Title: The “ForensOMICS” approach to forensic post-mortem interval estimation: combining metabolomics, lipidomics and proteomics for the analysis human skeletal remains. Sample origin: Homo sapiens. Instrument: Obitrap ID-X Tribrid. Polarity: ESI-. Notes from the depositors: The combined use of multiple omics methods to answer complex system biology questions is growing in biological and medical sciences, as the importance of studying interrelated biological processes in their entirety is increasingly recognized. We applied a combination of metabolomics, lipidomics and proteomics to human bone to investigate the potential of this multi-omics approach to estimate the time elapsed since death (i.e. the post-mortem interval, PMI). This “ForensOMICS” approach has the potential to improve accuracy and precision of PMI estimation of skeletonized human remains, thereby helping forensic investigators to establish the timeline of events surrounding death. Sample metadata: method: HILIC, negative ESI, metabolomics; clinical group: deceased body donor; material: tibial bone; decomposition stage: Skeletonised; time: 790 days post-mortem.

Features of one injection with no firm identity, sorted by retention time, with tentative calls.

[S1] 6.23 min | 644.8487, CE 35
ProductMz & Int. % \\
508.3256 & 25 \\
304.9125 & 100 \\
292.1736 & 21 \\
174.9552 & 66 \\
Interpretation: Reads as inorganic or metal-containing ion. Confidence 0.65.

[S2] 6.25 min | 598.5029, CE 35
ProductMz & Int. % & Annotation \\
552.4983 & 100 & C34H66NO4- (loss of CH2O2) \\
526.2924 & 23 &  \\
470.6948 & 21 &  \\
455.6946 & 22 &  \\
379.0518 & 28 &  \\
333.3509 & 22 & C24H45- \\
267.2301 & 24 & C17H31O2- \\
166.1609 & 22 & C11H20N- \\
128.0130 & 21 &  \\
Interpretation: Best ion formula, uncertain: C35H68NO6-. Confidence 0.69.

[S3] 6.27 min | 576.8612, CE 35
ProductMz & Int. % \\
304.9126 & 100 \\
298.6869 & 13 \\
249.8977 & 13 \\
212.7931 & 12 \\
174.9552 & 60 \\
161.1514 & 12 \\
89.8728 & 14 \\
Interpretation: Reads as inorganic or metal-containing ion. Confidence 0.65.

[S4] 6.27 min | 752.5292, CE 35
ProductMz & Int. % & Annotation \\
752.5311 & 16 & C42H74NO10- (precursor) \\
706.5231 & 100 & C41H72NO8- (loss of CH2O2) \\
515.4839 & 7 & C35H63O2- \\
492.7012 & 7 &  \\
268.9554 & 6 &  \\
263.9971 & 8 & C7H6NO10- \\
250.0902 & 6 & C9H16NO7- \\
245.8252 & 7 &  \\
237.2395 & 7 &  \\
231.0101 & 7 &  \\
222.8220 & 5 &  \\
193.0166 & 6 &  \\
128.9572 & 5 &  \\
112.8497 & 4 &  \\
108.0859 & 4 &  \\
103.0866 & 4 &  \\
Interpretation: The ion is C42H74NO10-. A better scan would help confirm this. Confidence 0.98.

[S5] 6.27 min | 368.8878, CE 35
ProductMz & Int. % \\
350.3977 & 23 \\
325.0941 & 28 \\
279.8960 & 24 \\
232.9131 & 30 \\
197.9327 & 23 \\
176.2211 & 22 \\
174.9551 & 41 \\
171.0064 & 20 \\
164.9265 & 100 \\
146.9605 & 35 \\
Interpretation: Reads as inorganic or metal-containing ion. Confidence 0.80. The spectrum may be mixed.

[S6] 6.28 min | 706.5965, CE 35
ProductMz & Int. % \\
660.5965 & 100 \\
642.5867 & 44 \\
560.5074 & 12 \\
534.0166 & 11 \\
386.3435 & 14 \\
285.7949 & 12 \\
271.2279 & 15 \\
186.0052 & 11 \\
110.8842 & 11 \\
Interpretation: Candidate ion formulas, none certain: C43H80NO6- (score 0.69, explains 75%). If C43H80NO6-: fragment formulas: 660.5965 C42H78NO4-, 642.5867 C42H76NO3-, 560.5074 C36H66NO3-, 386.3435 C26H44NO-, 271.2279 C16H31O3-, 186.0052 C6H4NO6-.

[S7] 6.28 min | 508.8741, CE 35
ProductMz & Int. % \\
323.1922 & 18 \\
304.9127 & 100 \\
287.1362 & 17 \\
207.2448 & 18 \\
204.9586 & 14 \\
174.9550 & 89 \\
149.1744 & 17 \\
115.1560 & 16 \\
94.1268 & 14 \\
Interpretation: Reads as inorganic or metal-containing ion. A better scan would help confirm this. Confidence 0.78. The spectrum may be mixed.

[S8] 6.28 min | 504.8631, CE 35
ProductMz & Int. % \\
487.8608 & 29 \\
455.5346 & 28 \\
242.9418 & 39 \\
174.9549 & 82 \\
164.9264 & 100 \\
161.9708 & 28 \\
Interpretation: Reads as inorganic or metal-containing ion. Confidence 0.80.

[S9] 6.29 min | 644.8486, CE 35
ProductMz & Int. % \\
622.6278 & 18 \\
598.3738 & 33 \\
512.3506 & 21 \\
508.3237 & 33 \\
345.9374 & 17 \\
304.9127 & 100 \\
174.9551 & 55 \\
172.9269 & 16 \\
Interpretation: Reads as inorganic or metal-containing ion. A better scan would help confirm this. Confidence 0.78.

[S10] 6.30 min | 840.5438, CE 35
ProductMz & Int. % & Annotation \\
794.5570 & 86 &  \\
776.5497 & 31 &  \\
759.8403 & 29 &  \\
753.1062 & 26 &  \\
726.5499 & 37 &  \\
612.3612 & 27 &  \\
556.0221 & 29 &  \\
433.8900 & 28 &  \\
408.4008 & 24 &  \\
273.2565 & 23 &  \\
273.1942 & 22 &  \\
243.2595 & 25 &  \\
160.0391 & 21 & C9H6NO2- \\
112.9886 & 14 & C4HO4- \\
112.9849 & 100 & C2H2NaO4- \\
101.1149 & 13 &  \\
Interpretation: Best ion formula, uncertain: C43H79NNaO13-. Another ion of the same compound would help confirm this. Confidence 0.59.

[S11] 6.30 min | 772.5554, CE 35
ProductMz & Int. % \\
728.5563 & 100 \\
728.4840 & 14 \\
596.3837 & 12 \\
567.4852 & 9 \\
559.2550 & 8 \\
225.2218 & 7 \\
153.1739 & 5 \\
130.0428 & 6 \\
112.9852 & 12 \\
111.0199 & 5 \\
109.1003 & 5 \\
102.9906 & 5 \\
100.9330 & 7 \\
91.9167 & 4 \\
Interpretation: The ion is C42H78NO11-. A better scan would help confirm this.

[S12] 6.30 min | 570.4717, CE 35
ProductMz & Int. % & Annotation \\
524.4674 & 100 & C32H62NO4- (loss of CH2O2) \\
524.3320 & 24 &  \\
407.8054 & 10 &  \\
392.2346 & 33 &  \\
391.2330 & 19 &  \\
377.3314 & 11 &  \\
299.8766 & 10 &  \\
269.1079 & 9 &  \\
261.8777 & 9 &  \\
182.9018 & 10 &  \\
145.9484 & 10 &  \\
Interpretation: Best ion formula, uncertain: C33H64NO6-. Confidence 0.71.

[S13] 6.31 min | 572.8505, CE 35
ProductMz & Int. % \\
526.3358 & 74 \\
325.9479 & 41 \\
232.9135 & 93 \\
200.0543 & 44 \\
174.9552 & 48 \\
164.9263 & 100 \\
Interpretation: Reads as inorganic or metal-containing ion. Confidence 0.80.

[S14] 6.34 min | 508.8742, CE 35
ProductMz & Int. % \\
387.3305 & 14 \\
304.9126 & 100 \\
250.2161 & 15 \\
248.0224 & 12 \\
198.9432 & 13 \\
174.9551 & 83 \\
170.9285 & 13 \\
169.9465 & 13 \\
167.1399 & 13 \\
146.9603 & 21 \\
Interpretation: Reads as inorganic or metal-containing ion. Confidence 0.80. The spectrum may be mixed.

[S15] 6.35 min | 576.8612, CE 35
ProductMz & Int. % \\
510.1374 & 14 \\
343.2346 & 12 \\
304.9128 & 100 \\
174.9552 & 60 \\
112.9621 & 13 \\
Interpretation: Reads as inorganic or metal-containing ion. Confidence 0.65.

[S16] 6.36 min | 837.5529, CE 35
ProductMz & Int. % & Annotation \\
837.5499 & 58 & C43H82O13P- (precursor) \\
821.3267 & 24 &  \\
754.9719 & 22 &  \\
701.5682 & 25 &  \\
579.3361 & 30 &  \\
341.1067 & 21 &  \\
323.0969 & 100 &  \\
311.3662 & 16 & C22H47- \\
307.0570 & 16 &  \\
292.1094 & 18 &  \\
275.9453 & 17 &  \\
255.2315 & 48 & C16H31O2- \\
227.2008 & 47 & C14H27O2- \\
204.8698 & 15 &  \\
157.8768 & 16 &  \\
145.1456 & 14 &  \\
116.9132 & 13 &  \\
114.8481 & 13 &  \\
Interpretation: A weak lead: PI 34:0, C43H83O13P, [M-H]-. A better scan would help confirm this. Confidence 0.69.

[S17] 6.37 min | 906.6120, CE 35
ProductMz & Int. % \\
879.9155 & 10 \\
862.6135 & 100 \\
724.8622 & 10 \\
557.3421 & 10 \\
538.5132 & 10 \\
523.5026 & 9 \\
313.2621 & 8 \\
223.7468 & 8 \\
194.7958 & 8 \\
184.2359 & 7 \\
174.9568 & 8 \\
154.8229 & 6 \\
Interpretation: The ion is C47H88NO15-. A better scan would help confirm this.

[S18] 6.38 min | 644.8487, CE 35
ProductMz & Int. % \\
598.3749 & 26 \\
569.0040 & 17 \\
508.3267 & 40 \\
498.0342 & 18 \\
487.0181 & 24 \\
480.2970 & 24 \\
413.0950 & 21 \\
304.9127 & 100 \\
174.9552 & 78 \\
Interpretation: Reads as inorganic or metal-containing ion. Confidence 0.80.

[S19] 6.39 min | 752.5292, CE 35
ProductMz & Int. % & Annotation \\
728.9902 & 11 &  \\
706.5244 & 100 & C41H72NO8- (loss of CH2O2) \\
664.8212 & 11 &  \\
339.7980 & 11 &  \\
178.0707 & 17 & C6H12NO5- \\
128.9427 & 8 &  \\
127.8738 & 9 &  \\
115.0579 & 6 &  \\
112.9850 & 9 &  \\
Interpretation: Best ion formula, uncertain: C42H74NO10-. A better scan would help confirm this. Confidence 0.69.

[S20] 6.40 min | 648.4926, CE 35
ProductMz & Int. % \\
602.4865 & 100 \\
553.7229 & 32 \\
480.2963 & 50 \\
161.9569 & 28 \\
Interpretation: The ion is C37H66N3O6-. A better scan would help confirm this. Some main peaks are unassigned, so the spectrum may be mixed. The spectrum may be mixed.

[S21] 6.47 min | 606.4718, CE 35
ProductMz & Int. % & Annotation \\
606.4702 & 38 & C36H64NO6- (precursor) \\
560.4669 & 100 & C35H62NO4- (loss of CH2O2) \\
469.4048 & 20 & C32H53O2- \\
372.0066 & 15 &  \\
220.1012 & 14 &  \\
127.9475 & 12 &  \\
91.0578 & 14 &  \\
Interpretation: Best ion formula, uncertain: C36H64NO6-. Confidence 0.59.

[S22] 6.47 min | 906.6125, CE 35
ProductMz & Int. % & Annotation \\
860.6078 & 100 & C46H86NO13- (loss of CH2O2) \\
741.5038 & 12 & C37H73O14- \\
651.7798 & 11 &  \\
534.9349 & 10 &  \\
478.4290 & 12 & C30H56NO3- \\
243.8908 & 10 &  \\
240.8906 & 10 &  \\
217.9568 & 10 &  \\
204.8760 & 10 &  \\
161.9173 & 8 &  \\
134.0315 & 8 &  \\
119.9902 & 10 &  \\
93.0747 & 5 &  \\
Interpretation: Best ion formula, uncertain: C47H88NO15-. A better scan would help confirm this. Confidence 0.70.
